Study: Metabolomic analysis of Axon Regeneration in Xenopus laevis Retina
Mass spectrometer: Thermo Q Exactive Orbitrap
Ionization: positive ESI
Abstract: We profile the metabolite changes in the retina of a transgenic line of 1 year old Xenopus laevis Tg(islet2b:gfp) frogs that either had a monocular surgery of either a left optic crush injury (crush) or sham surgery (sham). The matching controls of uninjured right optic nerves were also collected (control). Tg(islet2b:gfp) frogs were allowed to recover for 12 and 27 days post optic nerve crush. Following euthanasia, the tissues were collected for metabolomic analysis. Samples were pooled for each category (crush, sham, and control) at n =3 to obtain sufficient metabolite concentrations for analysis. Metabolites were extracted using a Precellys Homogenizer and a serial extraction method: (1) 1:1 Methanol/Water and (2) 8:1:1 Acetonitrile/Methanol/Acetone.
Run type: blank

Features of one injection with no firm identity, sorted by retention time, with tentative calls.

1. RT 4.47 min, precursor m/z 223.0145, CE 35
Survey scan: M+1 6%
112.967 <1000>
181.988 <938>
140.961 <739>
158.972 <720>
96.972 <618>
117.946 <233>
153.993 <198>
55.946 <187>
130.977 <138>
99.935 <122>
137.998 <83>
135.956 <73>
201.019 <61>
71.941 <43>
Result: Likely inorganic or metal-containing ion. Confidence 0.80.

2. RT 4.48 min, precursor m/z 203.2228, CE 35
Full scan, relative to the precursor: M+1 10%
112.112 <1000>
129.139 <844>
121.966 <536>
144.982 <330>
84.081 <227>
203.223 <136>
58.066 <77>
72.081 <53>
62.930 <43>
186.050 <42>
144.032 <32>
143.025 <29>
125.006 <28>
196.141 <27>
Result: [M+H]+ of C10H26N4, probably Spermine, NCCCNCCCCNCCCN. Much of the strong signal is not assigned to this ion.

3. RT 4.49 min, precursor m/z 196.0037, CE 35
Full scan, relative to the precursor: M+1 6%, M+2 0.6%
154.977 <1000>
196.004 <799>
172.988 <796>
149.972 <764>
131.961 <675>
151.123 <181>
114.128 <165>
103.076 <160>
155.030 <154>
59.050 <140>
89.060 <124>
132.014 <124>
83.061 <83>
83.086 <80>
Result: Likely inorganic or metal-containing ion. Confidence 0.80.

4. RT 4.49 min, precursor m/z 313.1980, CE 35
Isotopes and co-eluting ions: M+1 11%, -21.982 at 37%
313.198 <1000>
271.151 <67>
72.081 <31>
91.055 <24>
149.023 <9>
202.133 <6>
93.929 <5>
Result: Likely formula C15H30O5 ([M+Na]+, ion C15H30NaO5+). Confidence 0.82.
Possible structures for C15H30O5 [M+Na]+ (probability): C=CCOCC(C)OCC(C)OCC(C)OCC(C)O 0.16 | C=CCOCCOCCOCCOCCOCCCC 0.04 | something else 0.80

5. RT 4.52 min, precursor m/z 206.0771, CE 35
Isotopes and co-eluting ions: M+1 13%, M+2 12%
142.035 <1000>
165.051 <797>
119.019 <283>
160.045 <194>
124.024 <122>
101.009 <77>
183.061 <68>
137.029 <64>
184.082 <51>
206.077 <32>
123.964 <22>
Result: Likely magnesium adduct ion: MgC8H12N3O2+. Confidence 0.76.

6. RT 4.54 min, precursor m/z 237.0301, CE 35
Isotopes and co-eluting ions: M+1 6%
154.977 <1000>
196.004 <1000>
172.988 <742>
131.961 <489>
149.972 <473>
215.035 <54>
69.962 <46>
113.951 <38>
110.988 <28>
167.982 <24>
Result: Likely inorganic or metal-containing ion. Confidence 0.80.

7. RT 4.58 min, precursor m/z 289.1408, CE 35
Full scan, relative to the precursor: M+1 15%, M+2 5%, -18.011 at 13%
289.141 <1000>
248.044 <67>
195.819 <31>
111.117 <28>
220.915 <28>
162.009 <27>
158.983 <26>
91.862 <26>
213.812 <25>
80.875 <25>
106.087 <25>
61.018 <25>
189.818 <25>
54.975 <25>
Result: Ion formula C12H26KO5+; adduct and structure open. Another ion of the same compound would help confirm this.

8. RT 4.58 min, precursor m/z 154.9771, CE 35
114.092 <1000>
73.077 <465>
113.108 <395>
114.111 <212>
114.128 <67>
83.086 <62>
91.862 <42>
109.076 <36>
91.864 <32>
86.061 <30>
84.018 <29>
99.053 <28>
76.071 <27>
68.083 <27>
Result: Unassigned. The spectrum may be mixed.

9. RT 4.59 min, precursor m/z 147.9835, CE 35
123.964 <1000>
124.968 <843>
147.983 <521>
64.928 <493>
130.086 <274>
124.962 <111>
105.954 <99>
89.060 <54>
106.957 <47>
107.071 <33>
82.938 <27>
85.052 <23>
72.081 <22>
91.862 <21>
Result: Likely inorganic or metal-containing ion. Confidence 0.80.

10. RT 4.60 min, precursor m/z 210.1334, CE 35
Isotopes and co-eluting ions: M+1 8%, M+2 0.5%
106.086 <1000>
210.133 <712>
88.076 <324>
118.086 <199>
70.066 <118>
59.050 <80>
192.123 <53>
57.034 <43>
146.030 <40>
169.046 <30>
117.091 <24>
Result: [M+H]+ of C8H19NO5, probably bis-tris, OCCN(CCO)C(CO)(CO)CO. Class: Organonitrogen compounds. Confidence 0.86.
Possible structures for C8H19NO5 [M+H]+ (probability): bis-tris, OCCN(CCO)C(CO)(CO)CO 0.86 | something else 0.14

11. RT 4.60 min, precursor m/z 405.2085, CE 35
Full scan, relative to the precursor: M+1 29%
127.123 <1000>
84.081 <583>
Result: Tentative formulas, best first: C15H29N6O7+ (83% of fragment height); C26H30ClN2+ (83% of fragment height). Low-mass fragments fit 127.123 C7H15N2+, 84.081 C5H10N+. Often a marker: 84.081 (lysine or pipecolate immonium); isomers are possible.

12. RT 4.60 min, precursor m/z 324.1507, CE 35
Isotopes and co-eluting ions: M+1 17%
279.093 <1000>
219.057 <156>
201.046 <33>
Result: Tentative composition C20H23NOP+.

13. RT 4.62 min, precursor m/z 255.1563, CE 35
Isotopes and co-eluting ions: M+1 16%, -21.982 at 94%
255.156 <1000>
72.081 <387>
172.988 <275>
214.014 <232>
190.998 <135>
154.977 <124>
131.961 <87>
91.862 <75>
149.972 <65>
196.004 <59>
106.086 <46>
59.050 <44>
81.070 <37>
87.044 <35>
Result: Ion formula C12H24NaO4+; adduct and structure open. Another ion of the same compound would help confirm this. Much of the strong signal is not assigned to this ion.

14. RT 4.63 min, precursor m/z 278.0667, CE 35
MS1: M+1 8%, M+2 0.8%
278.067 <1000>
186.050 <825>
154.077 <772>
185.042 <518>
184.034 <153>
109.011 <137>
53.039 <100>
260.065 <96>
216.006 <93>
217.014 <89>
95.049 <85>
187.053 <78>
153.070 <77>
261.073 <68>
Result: Likely multiply charged ion. Another ion of the same compound would help confirm this. Confidence 0.90.

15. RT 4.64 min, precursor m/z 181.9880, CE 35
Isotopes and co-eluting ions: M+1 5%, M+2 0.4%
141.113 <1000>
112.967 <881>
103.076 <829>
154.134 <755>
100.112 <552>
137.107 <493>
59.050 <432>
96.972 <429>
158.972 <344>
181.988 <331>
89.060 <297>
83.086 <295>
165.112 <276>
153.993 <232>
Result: Neutral losses: CO to 153.993.

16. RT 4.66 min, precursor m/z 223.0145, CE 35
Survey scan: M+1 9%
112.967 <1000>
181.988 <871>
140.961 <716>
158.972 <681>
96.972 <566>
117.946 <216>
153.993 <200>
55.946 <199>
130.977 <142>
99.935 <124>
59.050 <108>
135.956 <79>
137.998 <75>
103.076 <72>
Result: Likely inorganic or metal-containing ion. Confidence 0.80.

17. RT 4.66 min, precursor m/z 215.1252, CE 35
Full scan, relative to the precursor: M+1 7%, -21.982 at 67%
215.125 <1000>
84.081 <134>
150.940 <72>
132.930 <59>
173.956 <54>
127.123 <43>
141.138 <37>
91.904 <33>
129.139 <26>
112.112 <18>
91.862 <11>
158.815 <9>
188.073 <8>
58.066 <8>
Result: Low-mass fragments fit 112.112 C7H14N+.

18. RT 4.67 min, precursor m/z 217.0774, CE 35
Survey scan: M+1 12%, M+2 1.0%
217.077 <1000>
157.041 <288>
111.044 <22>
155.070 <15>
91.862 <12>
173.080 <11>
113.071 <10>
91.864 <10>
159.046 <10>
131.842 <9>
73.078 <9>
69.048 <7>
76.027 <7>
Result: Tentative composition C13H14OP+.

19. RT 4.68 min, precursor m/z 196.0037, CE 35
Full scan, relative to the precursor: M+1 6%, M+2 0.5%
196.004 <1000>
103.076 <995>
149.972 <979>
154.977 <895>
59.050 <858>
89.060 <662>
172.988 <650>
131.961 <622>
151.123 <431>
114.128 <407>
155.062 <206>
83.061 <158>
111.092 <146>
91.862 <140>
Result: Likely inorganic or metal-containing ion. This scan alone may not settle the call. Confidence 0.78.

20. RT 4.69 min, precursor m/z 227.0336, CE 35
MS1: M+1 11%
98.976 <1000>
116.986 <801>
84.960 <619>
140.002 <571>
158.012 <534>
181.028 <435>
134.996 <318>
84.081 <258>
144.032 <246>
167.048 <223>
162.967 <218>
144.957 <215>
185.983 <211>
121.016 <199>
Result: Likely calcium adduct ion: CaC7H11N2O4+. Confidence 0.88.

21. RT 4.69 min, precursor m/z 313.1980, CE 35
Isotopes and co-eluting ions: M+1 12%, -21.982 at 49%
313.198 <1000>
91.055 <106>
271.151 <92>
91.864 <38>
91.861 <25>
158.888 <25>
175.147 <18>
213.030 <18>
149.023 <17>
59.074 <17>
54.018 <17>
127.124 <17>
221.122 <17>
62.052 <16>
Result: Tentative composition C15H30NaO5+. This scan alone may not settle the call.

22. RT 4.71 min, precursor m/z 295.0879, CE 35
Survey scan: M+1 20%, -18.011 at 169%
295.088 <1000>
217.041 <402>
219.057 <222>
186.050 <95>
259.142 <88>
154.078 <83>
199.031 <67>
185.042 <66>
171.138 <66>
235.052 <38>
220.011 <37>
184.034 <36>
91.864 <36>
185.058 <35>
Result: Tentative formulas, best first: C18H16O2P+ (37% of fragment height). Top candidate: [M+H]+ of C18H15O2P. Neutral losses: C6H6 to 217.041.

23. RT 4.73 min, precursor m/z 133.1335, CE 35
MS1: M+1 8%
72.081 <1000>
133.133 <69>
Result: Likely formula C6H16N2O ([M+H]+, ion C6H17N2O+). This scan alone may not settle the call. Confidence 0.81.
Possible structures for C6H16N2O [M+H]+ (probability): 2-(dimethylamino)-N,N-dimethylethanamine oxide, CN(C)CC[N+](C)(C)[O-] (in silico) 0.05 | 2-[2-(dimethylamino)ethoxy]ethanamine, CN(C)CCOCCN 0.05 | something else 0.90

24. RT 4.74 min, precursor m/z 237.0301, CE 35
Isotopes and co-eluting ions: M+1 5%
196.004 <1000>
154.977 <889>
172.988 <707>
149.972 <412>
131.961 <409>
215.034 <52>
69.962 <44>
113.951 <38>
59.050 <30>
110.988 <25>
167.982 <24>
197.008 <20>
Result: Likely inorganic or metal-containing ion. Confidence 0.80.

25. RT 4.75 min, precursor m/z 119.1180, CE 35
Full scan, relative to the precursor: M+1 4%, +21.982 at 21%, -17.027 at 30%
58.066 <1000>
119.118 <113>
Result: Tentative composition C5H15N2O+. Confidence 0.83.

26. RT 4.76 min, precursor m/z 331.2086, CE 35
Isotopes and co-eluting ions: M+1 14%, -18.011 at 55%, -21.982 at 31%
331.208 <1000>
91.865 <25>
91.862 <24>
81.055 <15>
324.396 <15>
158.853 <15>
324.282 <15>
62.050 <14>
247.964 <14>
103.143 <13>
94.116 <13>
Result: Ion formula C15H32NaO6+; adduct and structure open. Another ion of the same compound would help confirm this.

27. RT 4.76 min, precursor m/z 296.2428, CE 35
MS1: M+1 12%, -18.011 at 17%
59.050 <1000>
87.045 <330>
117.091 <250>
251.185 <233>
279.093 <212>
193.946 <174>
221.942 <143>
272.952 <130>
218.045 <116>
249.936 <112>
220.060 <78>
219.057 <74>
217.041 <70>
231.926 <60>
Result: Tentative composition C14H34NO5+. This scan alone may not settle the call. Confidence 0.70.
Possible structures for C14H30O5 [M+NH4]+ (probability): CCOCC(C)OCC(C)OCC(C)OCC(C)O 0.17 | 2-[2-[2-(2-ethoxypropoxy)propoxy]propoxy]propan-1-ol, CCOC(C)COC(C)COC(C)COC(C)CO 0.05 | something else 0.78

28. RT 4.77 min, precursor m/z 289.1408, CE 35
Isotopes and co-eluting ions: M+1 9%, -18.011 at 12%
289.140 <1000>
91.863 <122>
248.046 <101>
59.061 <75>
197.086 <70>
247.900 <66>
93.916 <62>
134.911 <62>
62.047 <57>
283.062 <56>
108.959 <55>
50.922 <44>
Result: Ion formula C12H26KO5+; adduct and structure open. Another ion of the same compound would help confirm this.

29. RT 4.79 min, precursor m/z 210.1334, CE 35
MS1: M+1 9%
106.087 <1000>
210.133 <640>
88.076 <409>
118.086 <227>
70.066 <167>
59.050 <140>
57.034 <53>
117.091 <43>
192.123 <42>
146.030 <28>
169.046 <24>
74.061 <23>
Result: [M+H]+ of C8H19NO5, probably bis-tris, OCCN(CCO)C(CO)(CO)CO. Confidence 0.86.
Possible structures for C8H19NO5 [M+H]+ (probability): bis-tris, OCCN(CCO)C(CO)(CO)CO 0.86 | something else 0.14
